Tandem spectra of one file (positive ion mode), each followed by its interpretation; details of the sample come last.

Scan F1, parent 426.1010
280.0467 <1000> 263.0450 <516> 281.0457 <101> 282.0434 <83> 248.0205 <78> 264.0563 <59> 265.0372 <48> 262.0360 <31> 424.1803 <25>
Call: Ranked ion formulas (unconfirmed): C18H20NO11+ 0.27. Retention time: 8.8 min.

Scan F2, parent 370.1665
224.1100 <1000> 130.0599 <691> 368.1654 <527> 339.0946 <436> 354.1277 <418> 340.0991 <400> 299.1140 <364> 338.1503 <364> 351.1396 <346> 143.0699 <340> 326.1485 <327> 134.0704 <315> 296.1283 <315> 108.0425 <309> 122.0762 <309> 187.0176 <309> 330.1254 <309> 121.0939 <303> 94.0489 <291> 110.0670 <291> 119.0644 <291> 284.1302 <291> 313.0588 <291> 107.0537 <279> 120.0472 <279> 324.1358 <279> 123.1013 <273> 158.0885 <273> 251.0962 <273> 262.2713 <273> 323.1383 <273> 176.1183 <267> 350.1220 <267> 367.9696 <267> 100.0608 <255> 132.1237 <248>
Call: Neutral losses: C6H10O4 to 224.1100. Retention time: 8.9 min.

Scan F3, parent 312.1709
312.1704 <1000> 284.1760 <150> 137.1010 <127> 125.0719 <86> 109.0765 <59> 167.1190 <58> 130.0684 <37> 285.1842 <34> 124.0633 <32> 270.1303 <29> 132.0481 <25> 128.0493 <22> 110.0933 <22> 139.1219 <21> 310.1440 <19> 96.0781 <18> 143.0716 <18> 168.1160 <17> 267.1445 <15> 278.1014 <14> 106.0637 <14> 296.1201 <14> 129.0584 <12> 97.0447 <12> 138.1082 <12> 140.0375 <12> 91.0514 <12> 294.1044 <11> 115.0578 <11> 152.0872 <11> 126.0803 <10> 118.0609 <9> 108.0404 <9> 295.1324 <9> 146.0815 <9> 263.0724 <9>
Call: Best ion formula, uncertain: C18H22N3O2+. Confidence 0.63. Retention time: 9.0 min.
Assigned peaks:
m/z 91.0514 C2H7N2O2+
m/z 106.0637 C7H8N+
m/z 109.0765 C6H9N2+
m/z 118.0609 C3H8N3O2+
m/z 125.0719 C6H9N2O+
m/z 128.0493 C9H6N+
m/z 139.1219 C8H15N2+
m/z 167.1190 C9H15N2O+
m/z 284.1760 C17H22N3O+
m/z 312.1704 C18H22N3O2+ precursor

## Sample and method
Sample origin: Bacteria (unidentified marine isolate)
Acquired on: micrOTOF-Q II
Method: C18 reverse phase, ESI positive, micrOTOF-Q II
Insecticidal activity class: C
Medium: A1 liquid medium
Extract: ethyl acetate
Material: bacterial culture extract
Study: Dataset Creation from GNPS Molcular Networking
